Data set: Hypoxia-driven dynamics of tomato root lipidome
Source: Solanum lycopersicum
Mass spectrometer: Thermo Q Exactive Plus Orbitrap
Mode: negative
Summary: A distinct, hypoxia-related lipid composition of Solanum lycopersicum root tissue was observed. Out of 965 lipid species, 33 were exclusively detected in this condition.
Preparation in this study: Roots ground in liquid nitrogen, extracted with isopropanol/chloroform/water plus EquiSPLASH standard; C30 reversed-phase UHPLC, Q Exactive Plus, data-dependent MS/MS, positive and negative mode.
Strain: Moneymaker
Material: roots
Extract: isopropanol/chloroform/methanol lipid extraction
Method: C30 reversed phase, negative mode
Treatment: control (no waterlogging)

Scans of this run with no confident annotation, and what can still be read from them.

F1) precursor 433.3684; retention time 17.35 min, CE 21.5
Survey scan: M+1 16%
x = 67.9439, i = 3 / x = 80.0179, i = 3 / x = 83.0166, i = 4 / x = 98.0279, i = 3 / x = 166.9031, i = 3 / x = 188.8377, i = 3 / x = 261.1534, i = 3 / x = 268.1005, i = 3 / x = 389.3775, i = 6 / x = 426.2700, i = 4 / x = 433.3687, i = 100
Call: The ion is C28H49O3-. This scan alone may not settle the call.

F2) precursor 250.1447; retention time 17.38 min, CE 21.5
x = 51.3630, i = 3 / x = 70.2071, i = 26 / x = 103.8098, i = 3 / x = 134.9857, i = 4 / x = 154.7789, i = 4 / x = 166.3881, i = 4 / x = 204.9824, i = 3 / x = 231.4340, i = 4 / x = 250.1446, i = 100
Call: Reads as inorganic or metal-containing ion. This scan alone may not settle the call. Confidence 0.78.

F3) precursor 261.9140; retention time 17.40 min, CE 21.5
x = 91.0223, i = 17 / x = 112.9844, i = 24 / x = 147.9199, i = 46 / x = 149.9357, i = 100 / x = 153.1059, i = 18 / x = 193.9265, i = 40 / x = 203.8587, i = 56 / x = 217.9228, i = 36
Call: Reads as inorganic or metal-containing ion. Confidence 0.80.

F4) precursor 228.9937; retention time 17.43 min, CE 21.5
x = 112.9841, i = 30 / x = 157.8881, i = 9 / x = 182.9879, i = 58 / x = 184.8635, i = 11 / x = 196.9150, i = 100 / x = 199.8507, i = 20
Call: Reads as inorganic or metal-containing ion. Confidence 0.80. The spectrum may be mixed.

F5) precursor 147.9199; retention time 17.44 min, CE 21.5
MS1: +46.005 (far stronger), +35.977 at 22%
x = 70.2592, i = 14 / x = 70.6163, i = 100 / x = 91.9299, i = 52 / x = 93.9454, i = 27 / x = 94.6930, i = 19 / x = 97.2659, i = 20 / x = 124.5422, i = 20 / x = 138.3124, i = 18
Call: Reads as inorganic or metal-containing ion. This scan alone may not settle the call. Confidence 0.78.

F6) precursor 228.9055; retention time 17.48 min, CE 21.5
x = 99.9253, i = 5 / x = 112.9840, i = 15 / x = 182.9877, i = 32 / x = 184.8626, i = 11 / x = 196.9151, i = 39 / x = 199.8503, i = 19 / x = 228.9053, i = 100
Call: Reads as inorganic or metal-containing ion. Confidence 0.80.

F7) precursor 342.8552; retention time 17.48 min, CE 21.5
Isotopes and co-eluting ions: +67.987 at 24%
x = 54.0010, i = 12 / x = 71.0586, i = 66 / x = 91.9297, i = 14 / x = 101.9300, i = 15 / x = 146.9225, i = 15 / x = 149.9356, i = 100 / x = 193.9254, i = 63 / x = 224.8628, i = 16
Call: Reads as inorganic or metal-containing ion. Confidence 0.80.

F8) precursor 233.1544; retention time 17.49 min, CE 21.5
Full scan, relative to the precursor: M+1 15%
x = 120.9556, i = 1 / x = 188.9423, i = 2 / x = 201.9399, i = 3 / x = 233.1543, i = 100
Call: Reads as inorganic or metal-containing ion. This scan alone may not settle the call. Confidence 0.78.

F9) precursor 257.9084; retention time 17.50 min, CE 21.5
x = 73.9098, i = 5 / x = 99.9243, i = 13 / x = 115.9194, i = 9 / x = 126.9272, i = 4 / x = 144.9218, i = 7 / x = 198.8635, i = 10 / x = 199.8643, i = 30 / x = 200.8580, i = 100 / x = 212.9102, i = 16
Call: Reads as inorganic or metal-containing ion. Confidence 0.80.

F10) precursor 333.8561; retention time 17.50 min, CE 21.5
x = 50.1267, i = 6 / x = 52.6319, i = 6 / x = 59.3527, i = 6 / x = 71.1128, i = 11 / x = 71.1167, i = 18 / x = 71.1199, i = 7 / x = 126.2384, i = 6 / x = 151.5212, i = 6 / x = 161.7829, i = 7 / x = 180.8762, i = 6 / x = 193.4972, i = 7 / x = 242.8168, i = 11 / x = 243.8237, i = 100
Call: Reads as inorganic or metal-containing ion. This scan alone may not settle the call. Confidence 0.78.

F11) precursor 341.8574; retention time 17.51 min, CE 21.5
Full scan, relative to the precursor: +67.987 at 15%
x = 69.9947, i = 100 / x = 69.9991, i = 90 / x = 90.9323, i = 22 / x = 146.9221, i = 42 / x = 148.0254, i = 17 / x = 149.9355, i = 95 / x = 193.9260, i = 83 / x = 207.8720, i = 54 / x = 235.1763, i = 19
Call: Reads as inorganic or metal-containing ion. Confidence 0.80.

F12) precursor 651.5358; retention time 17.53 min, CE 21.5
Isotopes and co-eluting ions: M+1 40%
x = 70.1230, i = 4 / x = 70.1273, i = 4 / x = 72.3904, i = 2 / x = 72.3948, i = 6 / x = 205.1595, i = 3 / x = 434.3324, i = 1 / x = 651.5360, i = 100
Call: Tentative composition C43H71O4-. This scan alone may not settle the call.

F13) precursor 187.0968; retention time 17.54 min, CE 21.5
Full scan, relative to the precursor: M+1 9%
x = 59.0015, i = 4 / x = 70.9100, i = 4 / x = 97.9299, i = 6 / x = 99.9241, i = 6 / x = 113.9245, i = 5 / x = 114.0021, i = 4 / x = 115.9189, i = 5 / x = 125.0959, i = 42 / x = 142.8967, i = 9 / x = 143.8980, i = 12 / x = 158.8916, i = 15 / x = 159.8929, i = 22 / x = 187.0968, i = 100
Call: Reads as inorganic or metal-containing ion. This scan alone may not settle the call. Confidence 0.78.

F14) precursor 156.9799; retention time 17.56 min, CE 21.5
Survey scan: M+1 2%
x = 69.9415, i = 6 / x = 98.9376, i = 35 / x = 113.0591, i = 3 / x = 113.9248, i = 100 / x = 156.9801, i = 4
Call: Reads as inorganic or metal-containing ion. Confidence 0.80.

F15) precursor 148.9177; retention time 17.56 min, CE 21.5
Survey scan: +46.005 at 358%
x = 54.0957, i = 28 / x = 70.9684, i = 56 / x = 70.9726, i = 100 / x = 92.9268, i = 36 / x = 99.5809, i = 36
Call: Reads as inorganic or metal-containing ion. This scan alone may not settle the call. Confidence 0.78.

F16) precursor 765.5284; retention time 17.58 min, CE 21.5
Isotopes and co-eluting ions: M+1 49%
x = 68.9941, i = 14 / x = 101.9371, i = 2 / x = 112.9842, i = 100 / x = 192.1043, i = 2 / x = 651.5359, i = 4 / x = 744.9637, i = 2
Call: Tentative composition C45H72F3O6-. Another ion of the same compound would help confirm this.

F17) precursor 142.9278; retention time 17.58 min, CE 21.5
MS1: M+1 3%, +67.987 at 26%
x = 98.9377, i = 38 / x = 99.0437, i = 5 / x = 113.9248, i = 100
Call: Reads as inorganic or metal-containing ion. Confidence 0.80.

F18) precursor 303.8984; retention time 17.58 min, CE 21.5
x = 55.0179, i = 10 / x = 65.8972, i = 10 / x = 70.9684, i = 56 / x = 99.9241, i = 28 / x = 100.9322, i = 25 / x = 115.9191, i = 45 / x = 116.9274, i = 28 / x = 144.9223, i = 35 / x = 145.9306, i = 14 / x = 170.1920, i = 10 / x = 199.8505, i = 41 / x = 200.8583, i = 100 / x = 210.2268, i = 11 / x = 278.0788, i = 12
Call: Reads as inorganic or metal-containing ion. Confidence 0.80.

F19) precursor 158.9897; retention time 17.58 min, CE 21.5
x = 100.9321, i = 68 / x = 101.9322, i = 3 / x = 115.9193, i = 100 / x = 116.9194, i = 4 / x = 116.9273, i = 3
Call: Reads as inorganic or metal-containing ion. Confidence 0.80. The spectrum may be mixed.

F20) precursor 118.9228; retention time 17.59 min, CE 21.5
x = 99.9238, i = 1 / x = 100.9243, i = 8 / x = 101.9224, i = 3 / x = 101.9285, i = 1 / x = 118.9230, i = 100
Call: Reads as inorganic or metal-containing ion. Confidence 0.80.

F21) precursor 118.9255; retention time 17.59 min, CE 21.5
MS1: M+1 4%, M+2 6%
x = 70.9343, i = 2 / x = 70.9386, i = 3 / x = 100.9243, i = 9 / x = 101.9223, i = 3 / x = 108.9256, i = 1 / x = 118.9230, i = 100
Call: Reads as inorganic or metal-containing ion. This scan alone may not settle the call. Confidence 0.78.

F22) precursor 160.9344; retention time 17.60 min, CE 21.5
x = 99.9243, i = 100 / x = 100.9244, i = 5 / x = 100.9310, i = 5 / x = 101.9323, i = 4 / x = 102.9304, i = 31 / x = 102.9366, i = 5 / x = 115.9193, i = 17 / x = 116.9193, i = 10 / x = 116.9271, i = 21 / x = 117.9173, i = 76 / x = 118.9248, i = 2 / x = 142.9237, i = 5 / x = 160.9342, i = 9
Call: Reads as inorganic or metal-containing ion. Confidence 0.80. The spectrum may be mixed.

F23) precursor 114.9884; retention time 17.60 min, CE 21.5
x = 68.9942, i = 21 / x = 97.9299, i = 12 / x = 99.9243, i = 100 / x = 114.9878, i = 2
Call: Reads as inorganic or metal-containing ion. This scan alone may not settle the call. Confidence 0.78. The spectrum may be mixed.

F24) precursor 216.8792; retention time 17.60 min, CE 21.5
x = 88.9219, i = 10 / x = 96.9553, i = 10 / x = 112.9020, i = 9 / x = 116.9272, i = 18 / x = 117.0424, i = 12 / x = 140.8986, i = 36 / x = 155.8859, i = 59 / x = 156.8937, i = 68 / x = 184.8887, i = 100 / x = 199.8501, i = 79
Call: Reads as inorganic or metal-containing ion. Confidence 0.80. The spectrum may be mixed.

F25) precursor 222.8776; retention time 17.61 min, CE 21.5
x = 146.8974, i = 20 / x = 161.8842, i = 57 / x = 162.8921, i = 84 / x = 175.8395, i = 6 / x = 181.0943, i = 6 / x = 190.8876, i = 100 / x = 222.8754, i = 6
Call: Reads as inorganic or metal-containing ion. Confidence 0.80.

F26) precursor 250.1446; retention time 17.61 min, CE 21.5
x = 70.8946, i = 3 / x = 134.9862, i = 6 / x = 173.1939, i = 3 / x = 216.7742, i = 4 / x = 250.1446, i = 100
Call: Reads as inorganic or metal-containing ion. This scan alone may not settle the call. Confidence 0.78.

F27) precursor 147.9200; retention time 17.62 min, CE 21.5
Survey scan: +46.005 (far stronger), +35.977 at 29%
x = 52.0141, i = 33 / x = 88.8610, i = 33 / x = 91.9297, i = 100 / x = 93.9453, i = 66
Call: Reads as inorganic or metal-containing ion. Confidence 0.65.

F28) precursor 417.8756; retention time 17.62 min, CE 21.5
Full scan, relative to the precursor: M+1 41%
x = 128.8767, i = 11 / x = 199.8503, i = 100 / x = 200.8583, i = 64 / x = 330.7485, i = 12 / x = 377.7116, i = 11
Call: Reads as inorganic or metal-containing ion. Confidence 0.65.

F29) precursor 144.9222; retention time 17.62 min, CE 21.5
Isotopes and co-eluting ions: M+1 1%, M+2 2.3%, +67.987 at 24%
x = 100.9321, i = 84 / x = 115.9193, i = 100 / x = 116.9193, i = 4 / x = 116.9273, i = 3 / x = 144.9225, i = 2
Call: Reads as inorganic or metal-containing ion. Confidence 0.80.
